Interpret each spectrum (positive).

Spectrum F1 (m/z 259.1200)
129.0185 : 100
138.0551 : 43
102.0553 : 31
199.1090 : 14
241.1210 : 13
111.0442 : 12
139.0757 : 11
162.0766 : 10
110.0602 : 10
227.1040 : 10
Low-mass fragments fit 138.0551 C7H8NO2+, 111.0442 C6H7O2+, 110.0602 C6H8NO+, 102.0553 C4H8NO2+. tR 1.6 min.

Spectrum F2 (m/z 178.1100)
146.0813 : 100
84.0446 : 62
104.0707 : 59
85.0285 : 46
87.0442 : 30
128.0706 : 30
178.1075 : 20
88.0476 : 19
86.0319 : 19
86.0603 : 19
Ion C7H16NO4+, likely [M+H]+ of C7H15NO4; structure open. Confidence 0.80. tR 0.9 min.
Fragment ions: 84.0446 = C4H6NO+ (loss of C3H10O3); 85.0285 = C4H5O2+ (loss of C3H11NO2); 86.0603 = C4H8NO+ (loss of C3H8O3); 87.0442 = C4H7O2+ (loss of C3H9NO2); 104.0707 = C4H10NO2+ (loss of C3H6O2); 128.0706 = C6H10NO2+ (loss of CH6O2); 146.0813 = C6H12NO3+ (loss of CH4O); 178.1075 = C7H16NO4+ precursor

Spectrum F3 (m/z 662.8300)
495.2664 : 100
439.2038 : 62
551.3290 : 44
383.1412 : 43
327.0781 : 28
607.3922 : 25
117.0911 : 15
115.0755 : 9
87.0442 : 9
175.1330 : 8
Low-mass fragments fit 117.0911 C6H13O2+, 115.0755 C6H11O2+, 87.0442 C4H7O2+. tR 13.0 min.

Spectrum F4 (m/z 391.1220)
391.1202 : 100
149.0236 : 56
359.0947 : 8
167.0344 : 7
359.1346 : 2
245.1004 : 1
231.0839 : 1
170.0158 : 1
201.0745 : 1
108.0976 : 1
Ion C14H24NaO11+, likely [M+Na]+ of C14H24O11; structure open. Likely class: Organooxygen compounds. This ion alone may not settle the call. Confidence 0.89. tR 1.9 min.
Fragment ions: 149.0236 = C8H5O3+; 167.0344 = C8H7O4+; 359.0947 = C13H20NaO10+ (loss of CH4O); 391.1202 = C14H24NaO11+ precursor

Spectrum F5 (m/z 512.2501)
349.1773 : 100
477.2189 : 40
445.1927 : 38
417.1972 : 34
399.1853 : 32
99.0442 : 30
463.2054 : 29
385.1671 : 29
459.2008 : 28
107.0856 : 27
Low-mass fragments fit 107.0856 C8H11+, 99.0442 C5H7O2+. tR 7.0 min.

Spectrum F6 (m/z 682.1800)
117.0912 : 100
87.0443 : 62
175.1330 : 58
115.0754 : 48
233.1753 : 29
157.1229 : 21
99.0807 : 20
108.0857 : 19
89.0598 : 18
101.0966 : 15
Low-mass fragments fit 157.1229 C9H17O2+, 117.0912 C6H13O2+, 115.0754 C6H11O2+, 101.0966 C6H13O+, 99.0807 C6H11O+, 89.0598 C4H9O2+, 87.0443 C4H7O2+. Ranked ion formulas (unconfirmed): C33H32NO15+, score 0.16. tR 11.9 min.

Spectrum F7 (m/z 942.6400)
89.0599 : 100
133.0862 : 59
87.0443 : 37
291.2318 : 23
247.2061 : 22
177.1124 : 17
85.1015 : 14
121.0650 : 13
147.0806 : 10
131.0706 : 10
Tentatively CCCCCCCCCc1ccc(OCCOCCOCCOCCOCCOCCOCCOCCOCCOCCOCCOCCOCCOCCOCCOCCO)cc1 or a related isomer (C47H88O17, [M+NH4]+). Confidence 0.52. tR 10.5 min.
Possible structures for C47H88O17 [M+NH4]+ (probability): CCCCCCCCCc1ccc(OCCOCCOCCOCCOCCOCCOCCOCCOCCOCCOCCOCCOCCOCCOCCOCCO)cc1, p=37%; CCCCCCC(C)(C)c1ccc(OCCOCCOCCOCCOCCOCCOCCOCCOCCOCCOCCOCCOCCOCCOCCOCCO)cc1, p=7%; CCCCCC(C)(CC)c1ccc(OCCOCCOCCOCCOCCOCCOCCOCCOCCOCCOCCOCCOCCOCCOCCOCCO)cc1, p=6%; CCCC(C)(CC(C)C)c1ccc(OCCOCCOCCOCCOCCOCCOCCOCCOCCOCCOCCOCCOCCOCCOCCOCCO)cc1, p=6%; other, p=44%
Fragment ions: 85.1015 = C6H13+; 87.0443 = C4H7O2+; 89.0599 = C4H9O2+; 121.0650 = C8H9O+; 131.0706 = C6H11O3+; 133.0862 = C6H13O3+; 147.0806 = C10H11O+; 177.1124 = C8H17O4+; 247.2061 = C17H27O+; 291.2318 = C19H31O2+

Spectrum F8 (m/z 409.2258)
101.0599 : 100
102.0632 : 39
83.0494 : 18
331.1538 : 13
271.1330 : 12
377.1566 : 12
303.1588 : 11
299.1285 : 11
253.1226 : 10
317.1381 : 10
Ion C18H34NO9+, likely [M+NH4]+ of C18H30O9; structure open. The selected precursor is its M+1 isotope peak. Confidence 0.89. tR 8.3 min.

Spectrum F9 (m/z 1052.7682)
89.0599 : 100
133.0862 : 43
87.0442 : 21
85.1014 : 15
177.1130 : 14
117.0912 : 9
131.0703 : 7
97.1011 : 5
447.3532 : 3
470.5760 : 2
Tentatively CCCCCCCCCCCCCCCCOCCOCCOCCOCCOCCOCCOCCOCCOCCOCCOCCOCCOCCOCCOCCOCCOCCOCCO or a related isomer (C52H106O19, [M+NH4]+). Confidence 0.67. tR 11.7 min.
Possible structures for C52H106O19 [M+NH4]+ (probability): CCCCCCCCCCCCCCCCOCCOCCOCCOCCOCCOCCOCCOCCOCCOCCOCCOCCOCCOCCOCCOCCOCCOCCO, p=67%; other, p=33%
Fragment ions: 85.1014 = C6H13+; 87.0442 = C4H7O2+; 89.0599 = C4H9O2+; 97.1011 = C7H13+; 117.0912 = C6H13O2+; 131.0703 = C6H11O3+; 133.0862 = C6H13O3+; 177.1130 = C8H17O4+

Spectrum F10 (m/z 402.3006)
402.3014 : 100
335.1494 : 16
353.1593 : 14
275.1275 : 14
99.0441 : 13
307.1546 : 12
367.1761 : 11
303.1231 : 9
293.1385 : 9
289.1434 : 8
Low-mass fragments fit 99.0441 C5H7O2+. tR 7.8 min.

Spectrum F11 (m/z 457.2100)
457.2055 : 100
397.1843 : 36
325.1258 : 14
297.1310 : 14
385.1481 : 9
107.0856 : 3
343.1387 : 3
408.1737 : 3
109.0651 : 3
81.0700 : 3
Low-mass fragments fit 109.0651 C7H9O+, 107.0856 C8H11+, 81.0700 C6H9+. tR 8.3 min.

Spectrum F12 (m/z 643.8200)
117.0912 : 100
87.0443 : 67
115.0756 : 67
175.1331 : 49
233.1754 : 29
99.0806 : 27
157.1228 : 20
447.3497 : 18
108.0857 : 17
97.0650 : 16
Low-mass fragments fit 157.1228 C9H17O2+, 117.0912 C6H13O2+, 115.0756 C6H11O2+, 99.0806 C6H11O+, 97.0650 C6H9O+, 87.0443 C4H7O2+. tR 11.6 min.

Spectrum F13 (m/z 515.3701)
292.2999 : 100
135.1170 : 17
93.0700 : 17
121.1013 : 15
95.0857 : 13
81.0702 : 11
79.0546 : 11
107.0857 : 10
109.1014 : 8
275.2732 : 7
Tentative composition C27H51N2O7+. Confidence 0.58. tR 9.5 min.
Fragment ions: 79.0546 = C6H7+; 81.0702 = C6H9+; 93.0700 = C7H9+; 95.0857 = C7H11+; 107.0857 = C8H11+; 109.1014 = C8H13+; 121.1013 = C9H13+; 135.1170 = C10H15+; 275.2732 = C20H35+; 292.2999 = C20H38N+

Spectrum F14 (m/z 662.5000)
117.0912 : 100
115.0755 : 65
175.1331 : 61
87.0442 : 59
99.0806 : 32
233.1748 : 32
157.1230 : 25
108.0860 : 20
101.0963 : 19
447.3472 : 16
Ranked ion formulas (unconfirmed): C39H68NO7+, score 0.78. If right, neutral C39H67NO7, [M+H]+. Under C39H68NO7+: fragment formulas: 447.3472 C28H47O4+, 233.1748 C12H25O4+, 175.1331 C9H19O3+, 157.1230 C9H17O2+, 117.0912 C6H13O2+, 115.0755 C6H11O2+, 101.0963 C6H13O+, 99.0806 C6H11O+, 87.0442 C4H7O2+. tR 13.0 min.

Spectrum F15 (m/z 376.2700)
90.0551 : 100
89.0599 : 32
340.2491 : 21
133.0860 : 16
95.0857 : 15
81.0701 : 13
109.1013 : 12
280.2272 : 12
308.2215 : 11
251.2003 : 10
Ion C19H38NO6+, likely [M+H]+ of C19H37NO6; structure open. Confidence 0.86. tR 5.8 min.
Fragment ions: 81.0701 = C6H9+; 89.0599 = C4H9O2+; 90.0551 = C3H8NO2+; 95.0857 = C7H11+; 109.1013 = C8H13+; 133.0860 = C6H13O3+; 251.2003 = C16H27O2+; 280.2272 = C17H30NO2+ (loss of C2H8O4); 308.2215 = C18H30NO3+ (loss of CH8O3); 340.2491 = C19H34NO4+ (loss of 2 H2O)

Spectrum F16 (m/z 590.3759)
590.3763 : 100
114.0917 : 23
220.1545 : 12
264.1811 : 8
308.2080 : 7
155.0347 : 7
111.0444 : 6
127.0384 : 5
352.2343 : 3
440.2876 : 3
Tentative composition C26H56NO13+. Confidence 0.53. tR 3.8 min.
Possible structures for C26H55NO13 [M+H]+ (probability): OCCOCCOCCOCCOCCOCCNCCOCCOCCOCCOCCOCCOCCO, p=6%; NCCOCCOCCOCCOCCOCCOCCOCCOCCOCCOCCOCCOCCO, p=5%; other, p=89%
Fragment ions: 111.0444 = C6H7O2+; 114.0917 = C6H12NO+; 127.0384 = C6H7O3+; 155.0347 = C7H7O4+; 220.1545 = C10H22NO4+; 264.1811 = C12H26NO5+; 308.2080 = C14H30NO6+; 352.2343 = C16H34NO7+; 440.2876 = C20H42NO9+; 590.3763 = C26H56NO13+ precursor

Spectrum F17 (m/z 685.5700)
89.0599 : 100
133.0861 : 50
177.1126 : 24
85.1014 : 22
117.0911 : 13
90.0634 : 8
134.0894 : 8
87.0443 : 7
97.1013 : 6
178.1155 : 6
Low-mass fragments fit 133.0861 C6H13O3+, 117.0911 C6H13O2+, 97.1013 C7H13+, 89.0599 C4H9O2+, 87.0443 C4H7O2+, 85.1014 C6H13+. tR 12.5 min.

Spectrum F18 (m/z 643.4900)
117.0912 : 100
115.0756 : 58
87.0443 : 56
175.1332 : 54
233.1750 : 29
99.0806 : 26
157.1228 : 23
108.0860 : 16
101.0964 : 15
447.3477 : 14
Low-mass fragments fit 157.1228 C9H17O2+, 117.0912 C6H13O2+, 115.0756 C6H11O2+, 101.0964 C6H13O+, 99.0806 C6H11O+, 87.0443 C4H7O2+. tR 11.5 min.

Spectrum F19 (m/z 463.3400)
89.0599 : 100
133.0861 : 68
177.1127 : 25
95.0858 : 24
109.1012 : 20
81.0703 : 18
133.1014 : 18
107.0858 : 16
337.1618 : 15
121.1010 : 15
Low-mass fragments fit 133.1014 C10H13+, 133.0861 C6H13O3+, 121.1010 C9H13+, 109.1012 C8H13+, 107.0858 C8H11+, 95.0858 C7H11+, 89.0599 C4H9O2+, 81.0703 C6H9+. tR 10.7 min.

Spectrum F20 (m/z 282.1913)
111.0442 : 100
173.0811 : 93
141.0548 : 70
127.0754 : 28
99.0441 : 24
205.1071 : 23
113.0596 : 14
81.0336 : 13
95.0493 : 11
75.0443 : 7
Low-mass fragments fit 81.0336 C5H5O+, 75.0443 C3H7O2+. tR 2.1 min.

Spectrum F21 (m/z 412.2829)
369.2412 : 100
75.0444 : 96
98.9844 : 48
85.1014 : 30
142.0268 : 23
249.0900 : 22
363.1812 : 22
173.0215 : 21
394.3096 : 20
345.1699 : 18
Low-mass fragments fit 85.1014 C6H13+, 75.0444 C3H7O2+. Ranked ion formulas (unconfirmed): C19H43NO6P+, score 0.27. tR 9.6 min.

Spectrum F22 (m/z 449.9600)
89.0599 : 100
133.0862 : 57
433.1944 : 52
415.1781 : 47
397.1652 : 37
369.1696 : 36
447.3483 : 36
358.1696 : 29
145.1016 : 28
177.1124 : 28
Low-mass fragments fit 145.1016 C11H13+, 133.0862 C6H13O3+, 89.0599 C4H9O2+. tR 6.1 min.

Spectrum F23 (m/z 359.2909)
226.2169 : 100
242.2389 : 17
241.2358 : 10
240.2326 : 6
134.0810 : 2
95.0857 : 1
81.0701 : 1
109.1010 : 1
Ranked ion formulas (unconfirmed): C19H39N2O4+, score 0.61. If right, neutral C19H38N2O4, [M+H]+. Under C19H39N2O4+: peaks explained: 240.2326 C15H30NO+, 226.2169 C14H28NO+. tR 9.0 min.

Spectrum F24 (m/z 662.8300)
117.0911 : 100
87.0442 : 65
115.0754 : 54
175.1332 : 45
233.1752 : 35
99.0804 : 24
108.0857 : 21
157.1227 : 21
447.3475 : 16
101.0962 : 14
Low-mass fragments fit 157.1227 C9H17O2+, 117.0911 C6H13O2+, 115.0754 C6H11O2+, 101.0962 C6H13O+, 99.0804 C6H11O+, 87.0442 C4H7O2+. tR 12.1 min.

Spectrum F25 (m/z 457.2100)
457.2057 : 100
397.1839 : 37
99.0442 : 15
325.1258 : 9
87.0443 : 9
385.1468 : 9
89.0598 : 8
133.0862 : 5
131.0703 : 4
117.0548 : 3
Low-mass fragments fit 133.0862 C6H13O3+, 131.0703 C6H11O3+, 117.0548 C5H9O3+, 99.0442 C5H7O2+, 89.0598 C4H9O2+, 87.0443 C4H7O2+. tR 8.0 min.

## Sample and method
Source given for the study: environmental samples
Mass spectrometer: Q Exactive
Extract: solid-phase extraction (PPL)
Material: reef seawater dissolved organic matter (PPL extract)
Setting: coral reef, Moorea
Data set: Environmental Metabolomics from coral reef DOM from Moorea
